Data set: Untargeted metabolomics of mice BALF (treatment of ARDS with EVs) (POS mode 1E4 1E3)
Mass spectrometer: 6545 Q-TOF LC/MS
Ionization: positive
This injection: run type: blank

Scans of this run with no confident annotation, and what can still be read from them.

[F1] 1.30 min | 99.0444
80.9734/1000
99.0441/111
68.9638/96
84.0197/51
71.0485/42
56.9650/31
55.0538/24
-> Best ion formula, uncertain: C5H7O2+. May be an in-source fragment. Some main peaks are unassigned, so the spectrum may be mixed.

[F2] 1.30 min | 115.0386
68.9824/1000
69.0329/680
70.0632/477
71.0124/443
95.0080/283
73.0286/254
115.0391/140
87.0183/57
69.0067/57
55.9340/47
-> Neutral losses: C2H2O to 73.0286, CH2O2 to 69.0329.

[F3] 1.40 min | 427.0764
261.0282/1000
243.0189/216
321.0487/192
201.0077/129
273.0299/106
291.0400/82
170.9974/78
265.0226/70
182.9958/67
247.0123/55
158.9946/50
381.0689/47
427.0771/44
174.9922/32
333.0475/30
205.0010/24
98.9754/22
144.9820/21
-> Formula candidates: C16H19N4O6S2+ 0.13.

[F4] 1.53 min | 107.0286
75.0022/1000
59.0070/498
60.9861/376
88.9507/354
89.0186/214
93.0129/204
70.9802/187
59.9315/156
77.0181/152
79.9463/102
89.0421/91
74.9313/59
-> Neutral losses: H2O to 89.0186, CH2O to 77.0181, CH4O to 75.0022, C2H6O to 60.9861.

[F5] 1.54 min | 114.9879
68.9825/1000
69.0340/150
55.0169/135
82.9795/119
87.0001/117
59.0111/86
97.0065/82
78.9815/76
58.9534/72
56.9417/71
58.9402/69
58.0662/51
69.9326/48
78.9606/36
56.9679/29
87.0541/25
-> Likely inorganic or metal-containing ion.

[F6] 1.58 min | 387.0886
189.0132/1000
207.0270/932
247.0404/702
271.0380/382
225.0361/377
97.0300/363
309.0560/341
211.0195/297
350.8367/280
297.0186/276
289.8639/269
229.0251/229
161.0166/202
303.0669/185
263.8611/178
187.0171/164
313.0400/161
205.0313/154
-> Neutral losses: C6H10O5 to 225.0361, C6H12O6 to 207.0270.

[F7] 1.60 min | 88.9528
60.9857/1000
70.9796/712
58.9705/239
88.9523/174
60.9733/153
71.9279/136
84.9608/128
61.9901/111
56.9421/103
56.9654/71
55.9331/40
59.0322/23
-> Likely inorganic or metal-containing ion.

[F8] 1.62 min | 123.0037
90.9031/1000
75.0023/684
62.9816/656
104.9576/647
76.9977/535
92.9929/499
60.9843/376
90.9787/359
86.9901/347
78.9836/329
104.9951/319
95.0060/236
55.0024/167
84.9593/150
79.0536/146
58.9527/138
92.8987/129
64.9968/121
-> Neutral losses: CH2O to 92.9929, CH2O2 to 76.9977, C2H4O2 to 62.9816.

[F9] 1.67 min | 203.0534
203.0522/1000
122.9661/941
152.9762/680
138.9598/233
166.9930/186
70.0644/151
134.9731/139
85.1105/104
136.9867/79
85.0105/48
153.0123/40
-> Likely inorganic or metal-containing ion. A better scan would help confirm this.

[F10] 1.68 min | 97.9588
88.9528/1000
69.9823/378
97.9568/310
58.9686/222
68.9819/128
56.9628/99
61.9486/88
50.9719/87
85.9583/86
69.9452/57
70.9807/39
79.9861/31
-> Likely inorganic or metal-containing ion.

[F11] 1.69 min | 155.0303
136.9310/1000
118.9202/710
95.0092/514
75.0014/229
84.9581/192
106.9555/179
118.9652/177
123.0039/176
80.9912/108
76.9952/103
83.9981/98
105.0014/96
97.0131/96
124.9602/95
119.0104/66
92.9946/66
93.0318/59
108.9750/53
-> Neutral losses: CH4O to 123.0039, C2H4O2 to 95.0092.

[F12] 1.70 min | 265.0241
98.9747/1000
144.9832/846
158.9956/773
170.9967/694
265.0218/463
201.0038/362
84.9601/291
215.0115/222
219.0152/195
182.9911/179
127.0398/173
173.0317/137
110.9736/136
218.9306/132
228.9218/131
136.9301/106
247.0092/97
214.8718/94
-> Probably not a sample metabolite as such: calcium adduct ion, CaC7H13O8+. A better scan would help confirm this.

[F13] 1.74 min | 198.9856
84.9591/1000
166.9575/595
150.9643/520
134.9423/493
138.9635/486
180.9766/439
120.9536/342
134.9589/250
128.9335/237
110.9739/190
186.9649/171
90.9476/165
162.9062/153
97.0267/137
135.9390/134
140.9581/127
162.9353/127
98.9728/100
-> Likely inorganic or metal-containing ion.

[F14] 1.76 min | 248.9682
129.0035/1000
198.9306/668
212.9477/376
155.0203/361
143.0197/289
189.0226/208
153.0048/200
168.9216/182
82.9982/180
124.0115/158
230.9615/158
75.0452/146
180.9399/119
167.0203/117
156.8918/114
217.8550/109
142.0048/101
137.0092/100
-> Neutral losses: 2 H2O to 212.9477.

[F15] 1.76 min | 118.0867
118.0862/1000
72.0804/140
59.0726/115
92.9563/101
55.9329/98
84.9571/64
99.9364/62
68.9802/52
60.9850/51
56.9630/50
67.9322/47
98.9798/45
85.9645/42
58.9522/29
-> Neutral losses: CH2O2 to 72.0804. The ion is C5H12NO2+.

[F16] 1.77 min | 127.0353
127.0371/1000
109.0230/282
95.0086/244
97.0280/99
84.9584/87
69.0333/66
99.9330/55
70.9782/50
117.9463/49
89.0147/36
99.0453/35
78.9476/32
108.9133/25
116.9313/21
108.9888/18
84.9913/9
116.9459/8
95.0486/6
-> Neutral losses: CH4O to 95.0086.

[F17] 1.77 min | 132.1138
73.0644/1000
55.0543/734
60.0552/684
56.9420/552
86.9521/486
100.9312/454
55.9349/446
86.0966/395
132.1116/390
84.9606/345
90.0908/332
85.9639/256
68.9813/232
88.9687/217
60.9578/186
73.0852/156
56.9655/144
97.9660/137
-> Assigned ions: 90.0908 C4H12NO+, 73.0644 C4H9O+, 55.0543 C4H7+. C5H14N3O+; most likely C5H13N3O as [M+H]+. No structure assigned. Some main peaks are unassigned, so the spectrum may be mixed.

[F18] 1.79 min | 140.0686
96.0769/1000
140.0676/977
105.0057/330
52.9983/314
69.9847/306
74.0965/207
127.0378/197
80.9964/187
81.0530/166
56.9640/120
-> Fragment formulas: 96.0769 C4H11NNa+, 80.9964 C2H2NaO2+, 52.9983 CH2NaO+. Best ion formula, uncertain: C5H11NNaO2+.
Possible structures for C5H11NO2 [M+Na]+ (probability): VALINE, CC(C)C(N)C(=O)O, p=0.18; none of these, p=0.82

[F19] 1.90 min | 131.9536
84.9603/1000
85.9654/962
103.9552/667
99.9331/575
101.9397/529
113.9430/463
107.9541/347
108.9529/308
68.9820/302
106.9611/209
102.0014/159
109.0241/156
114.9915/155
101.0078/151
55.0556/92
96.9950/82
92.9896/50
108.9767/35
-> Likely inorganic or metal-containing ion.

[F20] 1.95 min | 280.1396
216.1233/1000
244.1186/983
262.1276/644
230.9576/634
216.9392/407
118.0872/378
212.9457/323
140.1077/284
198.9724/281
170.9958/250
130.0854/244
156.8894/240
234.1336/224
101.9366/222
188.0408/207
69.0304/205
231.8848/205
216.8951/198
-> Neutral losses: H2O to 262.1276, 2 H2O to 244.1186, CH2O2 + H2O to 216.1233, C6H10O5 to 118.0872. Assigned ions: 262.1276 C11H20NO6+, 244.1186 C11H18NO5+, 216.1233 C10H18NO4+. Best ion formula, uncertain: C11H22NO7+. Some main peaks are unassigned, so the spectrum may be mixed.

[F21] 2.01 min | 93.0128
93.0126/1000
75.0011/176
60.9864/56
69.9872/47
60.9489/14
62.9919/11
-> Neutral losses: H2O to 75.0011, CH4O to 60.9864. CH5N2OS+; most likely CH4N2OS as [M+H]+. No structure assigned. A better scan would help confirm this.
Possible structures for CH4N2OS [M+H]+ (probability): hydroxythiourea, NC(=S)NO, p=0.08; diazenyl-methyl-oxidosulfanium, C[S+]([O-])N=N, p=0.05; hydroxy (1E)-N-aminomethanimidothioate, NN=CSO, p=0.03; none of these, p=0.84

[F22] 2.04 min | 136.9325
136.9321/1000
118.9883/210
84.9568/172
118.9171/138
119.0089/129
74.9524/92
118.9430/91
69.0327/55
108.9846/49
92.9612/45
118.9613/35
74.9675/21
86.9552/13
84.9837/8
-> Likely inorganic or metal-containing ion. A better scan would help confirm this.

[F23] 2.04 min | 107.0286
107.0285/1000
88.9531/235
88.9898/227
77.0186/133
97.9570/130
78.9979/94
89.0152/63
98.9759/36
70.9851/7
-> Neutral losses: C2H4 to 78.9979, CH2O to 77.0186.

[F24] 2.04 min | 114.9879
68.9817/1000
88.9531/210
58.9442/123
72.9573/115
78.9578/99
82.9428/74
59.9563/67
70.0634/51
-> Likely inorganic or metal-containing ion. A better scan would help confirm this.

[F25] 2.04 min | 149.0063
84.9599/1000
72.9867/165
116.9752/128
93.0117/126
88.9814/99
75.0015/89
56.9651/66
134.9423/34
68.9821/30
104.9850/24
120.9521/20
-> Likely inorganic or metal-containing ion.
